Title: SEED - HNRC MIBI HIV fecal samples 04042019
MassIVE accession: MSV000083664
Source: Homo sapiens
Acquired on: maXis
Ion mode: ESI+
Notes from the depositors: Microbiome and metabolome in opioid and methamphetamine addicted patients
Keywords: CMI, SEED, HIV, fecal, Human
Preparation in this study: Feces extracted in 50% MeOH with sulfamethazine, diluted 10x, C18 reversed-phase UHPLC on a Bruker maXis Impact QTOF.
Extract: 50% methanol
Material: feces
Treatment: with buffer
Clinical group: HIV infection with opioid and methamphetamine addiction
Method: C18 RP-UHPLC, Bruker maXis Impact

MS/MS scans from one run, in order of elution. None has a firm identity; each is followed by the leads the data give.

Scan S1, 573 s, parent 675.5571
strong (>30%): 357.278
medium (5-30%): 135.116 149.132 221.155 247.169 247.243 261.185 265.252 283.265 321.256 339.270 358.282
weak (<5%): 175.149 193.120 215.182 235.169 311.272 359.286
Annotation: Ion C42H75O6+, likely [M+H]+ of C42H74O6; structure open. A better scan would help confirm this. Estimated probability 0.74.
Assigned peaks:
  135.116 C10H15+
  149.132 C11H17+
  235.169 C15H23O2+
  247.169 C16H23O2+
  265.252 C18H33O+
  311.272 C23H35+
  321.256 C24H33+
  357.278 C24H37O2+
Possible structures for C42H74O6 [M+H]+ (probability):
  CCCCCCC(O)CCCCCCCCCCC(=O)OC1CCC2(C)C(CCC3C2CC(O)C2(C)C(C(C)CCC(=O)O)CCC32)C1 (in silico) 0.06
  CCCCCCC(O)CCCCCCCCCCC(=O)OC1CCC2(C)C(C1)CC(O)C1C2CCC2(C)C(C(C)CCC(=O)O)CCC12 (in silico) 0.04
  not listed 0.90

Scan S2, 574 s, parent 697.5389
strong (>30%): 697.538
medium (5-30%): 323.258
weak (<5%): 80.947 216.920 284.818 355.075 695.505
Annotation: Ion formula probably C42H74NaO6+. A better scan would help confirm this.

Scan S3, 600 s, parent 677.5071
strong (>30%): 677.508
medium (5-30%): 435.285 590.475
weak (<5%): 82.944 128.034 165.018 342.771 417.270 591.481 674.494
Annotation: Ion formula probably C37H70N2NaO7+.

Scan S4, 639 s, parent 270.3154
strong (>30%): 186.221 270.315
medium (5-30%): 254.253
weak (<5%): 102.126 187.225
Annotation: Ion formula C18H40N+; adduct and structure open. Likely class: Organonitrogen compounds. A better scan would help confirm this. Estimated probability 0.91.
Assigned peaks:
  186.221 C12H28N+ (loss of C6H12)
  270.315 C18H40N+ (precursor)

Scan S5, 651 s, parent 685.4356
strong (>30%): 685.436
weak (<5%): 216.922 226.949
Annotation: Ion formula C42H63NaO4P+; adduct and structure open. This ion alone may not settle the call.

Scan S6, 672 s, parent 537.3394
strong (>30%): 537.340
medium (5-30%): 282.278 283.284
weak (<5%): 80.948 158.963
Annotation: Ion formula probably C28H50NaO8+. This ion alone may not settle the call.

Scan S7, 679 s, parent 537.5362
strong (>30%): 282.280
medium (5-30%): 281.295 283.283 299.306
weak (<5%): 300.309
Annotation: Ion formula C34H69N2O2+; adduct and structure open. A better scan would help confirm this.

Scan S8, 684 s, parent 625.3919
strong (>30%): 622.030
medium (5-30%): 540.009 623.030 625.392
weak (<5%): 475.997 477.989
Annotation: Ion formula probably C32H58NaO10+. This ion alone may not settle the call. Much of the strong signal is not assigned to this ion.

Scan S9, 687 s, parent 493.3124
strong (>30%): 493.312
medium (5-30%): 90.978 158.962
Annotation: Ion formula probably C26H46NaO7+. This ion alone may not settle the call.

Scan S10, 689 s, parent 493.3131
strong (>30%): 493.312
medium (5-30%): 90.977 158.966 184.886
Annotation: Ion formula C26H46NaO7+; adduct and structure open. This ion alone may not settle the call.

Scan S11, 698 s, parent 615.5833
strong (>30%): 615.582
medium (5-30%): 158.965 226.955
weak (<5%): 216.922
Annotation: Reads as inorganic or metal-containing ion. Estimated probability 0.80.

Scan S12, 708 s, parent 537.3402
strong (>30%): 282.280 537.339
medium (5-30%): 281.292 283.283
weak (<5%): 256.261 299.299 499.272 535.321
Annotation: Ion formula probably C28H50NaO8+. This ion alone may not settle the call.

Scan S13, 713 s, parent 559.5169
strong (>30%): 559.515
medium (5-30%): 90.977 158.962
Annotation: Reads as inorganic or metal-containing ion. A better scan would help confirm this. Estimated probability 0.78.

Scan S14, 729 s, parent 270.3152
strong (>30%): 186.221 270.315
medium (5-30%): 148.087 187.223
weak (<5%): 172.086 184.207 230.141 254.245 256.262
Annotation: Ion formula C18H40N+; adduct and structure open. Likely class: Organonitrogen compounds. A better scan would help confirm this. Estimated probability 0.96.
Assigned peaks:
  186.221 C12H28N+ (loss of C6H12)
  270.315 C18H40N+ (precursor)

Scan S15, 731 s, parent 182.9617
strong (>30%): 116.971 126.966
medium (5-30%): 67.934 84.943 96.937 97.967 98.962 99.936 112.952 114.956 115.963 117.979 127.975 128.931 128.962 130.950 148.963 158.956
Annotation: Reads as inorganic or metal-containing ion. Estimated probability 0.80.

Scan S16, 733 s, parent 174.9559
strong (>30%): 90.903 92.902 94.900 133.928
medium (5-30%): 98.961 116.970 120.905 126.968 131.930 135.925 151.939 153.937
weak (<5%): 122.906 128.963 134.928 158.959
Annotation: Reads as inorganic or metal-containing ion. Estimated probability 0.80.

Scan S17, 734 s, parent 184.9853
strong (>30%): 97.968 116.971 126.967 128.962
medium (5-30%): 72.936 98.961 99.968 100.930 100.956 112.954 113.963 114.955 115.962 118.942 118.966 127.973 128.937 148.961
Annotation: Reads as inorganic or metal-containing ion. Estimated probability 0.80.

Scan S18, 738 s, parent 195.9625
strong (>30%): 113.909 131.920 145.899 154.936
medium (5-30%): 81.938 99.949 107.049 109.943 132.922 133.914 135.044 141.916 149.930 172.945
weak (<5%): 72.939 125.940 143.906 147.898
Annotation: Reads as inorganic or metal-containing ion. Estimated probability 0.80.

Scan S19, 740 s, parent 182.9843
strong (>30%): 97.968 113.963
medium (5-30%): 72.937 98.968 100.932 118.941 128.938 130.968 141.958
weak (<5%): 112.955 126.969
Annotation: Reads as inorganic or metal-containing ion. Estimated probability 0.80.
